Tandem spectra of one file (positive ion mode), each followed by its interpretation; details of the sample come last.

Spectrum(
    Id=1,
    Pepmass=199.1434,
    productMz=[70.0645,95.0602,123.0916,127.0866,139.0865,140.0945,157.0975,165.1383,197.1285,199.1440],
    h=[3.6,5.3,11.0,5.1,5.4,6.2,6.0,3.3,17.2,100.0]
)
Ion formula probably C10H19N2O2+. Eluted at 1.3 min.
Annotated peaks: 199.1440: precursor; 157.0975: C7H13N2O2+; 139.0865: C7H11N2O+; 127.0866: C6H11N2O+; 123.0916: C7H11N2+; 95.0602: C5H7N2+; 70.0645: C4H8N+

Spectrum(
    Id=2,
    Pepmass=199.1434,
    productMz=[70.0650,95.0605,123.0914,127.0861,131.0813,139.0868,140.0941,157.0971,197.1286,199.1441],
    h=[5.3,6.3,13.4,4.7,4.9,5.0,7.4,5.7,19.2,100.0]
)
Ion C10H19N2O2+, likely [M+H]+ of C10H18N2O2; structure open. Eluted at 1.1 min.
Ranked candidates for C10H18N2O2 [M+H]+: Cc1c(C(C)C)n(O)c(C(C)C)[n+]1[O-], p=0.06; CC1CC(=NO)C(C(C)C)CC1=NO, p=0.04; none of these, p=0.90
Annotated peaks: 199.1441: precursor; 157.0971: C7H13N2O2+; 139.0868: C7H11N2O+; 131.0813: C5H11N2O2+; 127.0861: C6H11N2O+; 123.0914: C7H11N2+; 95.0605: C5H7N2+; 70.0650: C4H8N+

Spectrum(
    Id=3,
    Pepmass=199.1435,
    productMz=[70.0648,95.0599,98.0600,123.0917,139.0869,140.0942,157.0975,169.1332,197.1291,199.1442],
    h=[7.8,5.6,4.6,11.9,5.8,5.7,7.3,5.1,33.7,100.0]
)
Ion C10H19N2O2+, likely [M+H]+ of C10H18N2O2; structure open. Eluted at 1.0 min.
Ranked candidates for C10H18N2O2 [M+H]+: Cc1c(C(C)C)n(O)c(C(C)C)[n+]1[O-], p=0.06; CC1CC(=NO)C(C(C)C)CC1=NO, p=0.04; none of these, p=0.90
Annotated peaks: 199.1442: precursor; 169.1332: C9H17N2O+; 157.0975: C7H13N2O2+; 139.0869: C7H11N2O+; 123.0917: C7H11N2+; 98.0600: C5H8NO+; 95.0599: C5H7N2+; 70.0648: C4H8N+

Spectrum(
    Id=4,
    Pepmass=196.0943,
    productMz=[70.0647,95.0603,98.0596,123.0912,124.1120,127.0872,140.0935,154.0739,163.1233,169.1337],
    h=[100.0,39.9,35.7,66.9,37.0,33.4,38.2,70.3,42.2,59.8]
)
Low-mass fragments fit 127.0872 C6H11N2O+, 124.1120 C8H14N+, 123.0912 C7H11N2+, 70.0647 C4H8N+. Formula: undetermined. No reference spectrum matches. Eluted at 1.3 min.

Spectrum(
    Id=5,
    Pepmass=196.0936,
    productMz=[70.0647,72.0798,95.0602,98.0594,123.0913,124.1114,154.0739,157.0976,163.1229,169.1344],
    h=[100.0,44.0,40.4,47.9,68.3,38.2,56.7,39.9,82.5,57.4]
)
Low-mass fragments fit 124.1114 C8H14N+, 123.0913 C7H11N2+, 72.0798 C4H10N+, 70.0647 C4H8N+. Formula: undetermined. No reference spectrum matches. Eluted at 1.5 min.

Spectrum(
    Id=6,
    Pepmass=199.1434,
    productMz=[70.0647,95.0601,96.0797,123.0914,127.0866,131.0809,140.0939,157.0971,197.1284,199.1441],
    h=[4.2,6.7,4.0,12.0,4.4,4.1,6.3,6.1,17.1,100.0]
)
Ion formula probably C10H19N2O2+. Eluted at 1.3 min.
Annotated peaks: 199.1441: precursor; 157.0971: C7H13N2O2+; 131.0809: C5H11N2O2+; 127.0866: C6H11N2O+; 123.0914: C7H11N2+; 96.0797: C6H10N+; 95.0601: C5H7N2+; 70.0647: C4H8N+

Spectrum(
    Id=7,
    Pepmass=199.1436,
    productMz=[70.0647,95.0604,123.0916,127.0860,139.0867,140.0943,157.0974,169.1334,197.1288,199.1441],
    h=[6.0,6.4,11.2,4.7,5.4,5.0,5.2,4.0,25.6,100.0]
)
Ion C10H19N2O2+, likely [M+H]+ of C10H18N2O2; structure open. Eluted at 1.1 min.
Ranked candidates for C10H18N2O2 [M+H]+: Cc1c(C(C)C)n(O)c(C(C)C)[n+]1[O-], p=0.06; CC1CC(=NO)C(C(C)C)CC1=NO, p=0.04; none of these, p=0.90
Annotated peaks: 199.1441: precursor; 169.1334: C9H17N2O+; 157.0974: C7H13N2O2+; 139.0867: C7H11N2O+; 127.0860: C6H11N2O+; 123.0916: C7H11N2+; 95.0604: C5H7N2+; 70.0647: C4H8N+

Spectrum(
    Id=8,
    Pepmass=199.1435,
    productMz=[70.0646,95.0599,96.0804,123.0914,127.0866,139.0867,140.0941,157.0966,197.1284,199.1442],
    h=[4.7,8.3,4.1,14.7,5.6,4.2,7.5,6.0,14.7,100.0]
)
Ion formula probably C10H19N2O2+. Eluted at 1.3 min.
Annotated peaks: 199.1442: precursor; 157.0966: C7H13N2O2+; 139.0867: C7H11N2O+; 127.0866: C6H11N2O+; 123.0914: C7H11N2+; 96.0804: C6H10N+; 95.0599: C5H7N2+; 70.0646: C4H8N+

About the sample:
Species: Burkholderia cenocepacia
MS platform: impact II
Sample metadata: genotype: wild type; extract: ethyl acetate; strain: K56-2; method: positive mode, impact II; medium: M9 minimal medium
Project: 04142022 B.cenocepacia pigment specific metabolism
